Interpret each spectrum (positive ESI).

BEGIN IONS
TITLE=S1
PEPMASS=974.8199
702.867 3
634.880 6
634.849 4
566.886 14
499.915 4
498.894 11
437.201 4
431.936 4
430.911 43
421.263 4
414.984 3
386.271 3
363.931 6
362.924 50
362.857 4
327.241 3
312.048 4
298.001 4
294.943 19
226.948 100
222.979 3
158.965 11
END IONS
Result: Best ion formula, uncertain: C63H108NO6+. A better scan would help confirm this. Much of the strong signal is not assigned to this ion. Retention 707 s.

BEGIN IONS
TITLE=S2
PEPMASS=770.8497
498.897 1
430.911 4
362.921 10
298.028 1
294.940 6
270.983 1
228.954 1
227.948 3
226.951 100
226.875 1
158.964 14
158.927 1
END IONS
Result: Likely salt cluster ion: C11H7O18F6Na10+. A better scan would help confirm this. Retention 708 s.

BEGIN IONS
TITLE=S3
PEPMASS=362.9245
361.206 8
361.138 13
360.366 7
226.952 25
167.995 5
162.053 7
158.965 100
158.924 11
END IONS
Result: Likely salt cluster ion: C5HO6F6Na4+. Retention 717 s.

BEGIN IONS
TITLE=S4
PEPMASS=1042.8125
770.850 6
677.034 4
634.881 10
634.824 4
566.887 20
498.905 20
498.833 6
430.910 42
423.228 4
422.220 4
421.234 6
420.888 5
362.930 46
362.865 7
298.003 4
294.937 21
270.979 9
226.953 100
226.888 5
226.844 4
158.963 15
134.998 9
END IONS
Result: Likely salt cluster ion: C15H11O26F6Na14+. Retention 719 s.

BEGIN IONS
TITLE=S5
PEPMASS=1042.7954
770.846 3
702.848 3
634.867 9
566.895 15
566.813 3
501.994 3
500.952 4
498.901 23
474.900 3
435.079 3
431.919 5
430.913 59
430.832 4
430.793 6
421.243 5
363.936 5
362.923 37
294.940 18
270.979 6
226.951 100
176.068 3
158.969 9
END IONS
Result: Likely salt cluster ion: C15H13O28F3Na15+. Retention 721 s.

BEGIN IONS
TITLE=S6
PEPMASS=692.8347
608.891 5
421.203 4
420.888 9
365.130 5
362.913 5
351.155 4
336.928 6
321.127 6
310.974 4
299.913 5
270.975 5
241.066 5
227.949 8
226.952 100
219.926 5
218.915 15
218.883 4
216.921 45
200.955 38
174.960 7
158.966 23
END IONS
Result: Likely inorganic or metal-containing ion. Retention 730 s.

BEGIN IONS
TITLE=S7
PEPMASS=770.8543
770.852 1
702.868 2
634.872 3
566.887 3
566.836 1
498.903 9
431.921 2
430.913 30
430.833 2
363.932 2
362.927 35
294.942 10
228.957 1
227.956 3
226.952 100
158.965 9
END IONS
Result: Likely salt cluster ion: C11H7O18F6Na10+. A better scan would help confirm this. Retention 732 s.

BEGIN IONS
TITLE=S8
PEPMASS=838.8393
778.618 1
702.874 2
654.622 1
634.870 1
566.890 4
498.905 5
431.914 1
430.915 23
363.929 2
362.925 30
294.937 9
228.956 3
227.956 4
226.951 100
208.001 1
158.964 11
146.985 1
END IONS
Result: Likely salt cluster ion: C12H8O20F6Na11+. Retention 733 s.

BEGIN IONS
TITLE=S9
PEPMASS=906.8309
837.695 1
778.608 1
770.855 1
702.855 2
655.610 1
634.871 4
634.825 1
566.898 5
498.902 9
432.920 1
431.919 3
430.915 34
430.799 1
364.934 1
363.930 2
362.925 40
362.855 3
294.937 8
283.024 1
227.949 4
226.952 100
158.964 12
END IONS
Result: Likely salt cluster ion: C13H9O22F6Na12+. A better scan would help confirm this. Retention 733 s.

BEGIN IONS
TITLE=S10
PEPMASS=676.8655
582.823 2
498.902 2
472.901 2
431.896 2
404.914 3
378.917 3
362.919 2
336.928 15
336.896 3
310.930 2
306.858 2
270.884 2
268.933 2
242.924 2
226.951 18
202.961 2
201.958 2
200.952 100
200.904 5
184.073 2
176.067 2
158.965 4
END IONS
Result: Likely inorganic or metal-containing ion. Retention 738 s.

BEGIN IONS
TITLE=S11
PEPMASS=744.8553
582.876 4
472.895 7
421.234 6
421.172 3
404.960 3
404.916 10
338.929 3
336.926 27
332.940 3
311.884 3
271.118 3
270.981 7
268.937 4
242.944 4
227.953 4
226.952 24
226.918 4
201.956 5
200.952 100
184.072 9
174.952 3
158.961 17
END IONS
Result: Likely salt cluster ion: C8H13O22PNa11+. Retention 738 s.

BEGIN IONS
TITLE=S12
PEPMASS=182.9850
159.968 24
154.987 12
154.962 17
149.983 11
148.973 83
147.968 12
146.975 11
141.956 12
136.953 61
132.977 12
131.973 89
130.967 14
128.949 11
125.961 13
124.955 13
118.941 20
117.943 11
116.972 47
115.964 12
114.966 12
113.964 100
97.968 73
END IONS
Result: Likely inorganic or metal-containing ion. Retention 753 s.

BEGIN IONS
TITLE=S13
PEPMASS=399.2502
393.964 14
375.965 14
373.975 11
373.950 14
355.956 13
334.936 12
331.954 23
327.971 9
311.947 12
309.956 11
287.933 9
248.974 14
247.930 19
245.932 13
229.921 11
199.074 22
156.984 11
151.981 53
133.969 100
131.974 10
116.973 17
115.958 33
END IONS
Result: Best ion formula, uncertain: C18H40O7P+. Much of the strong signal is not assigned to this ion. Retention 758 s.

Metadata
Source given for the study: animalia
Mass spectrometer: maXis
Preparation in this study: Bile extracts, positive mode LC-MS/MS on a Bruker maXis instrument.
Material: bile
Method: positive mode LC-MS/MS, maXis
Title: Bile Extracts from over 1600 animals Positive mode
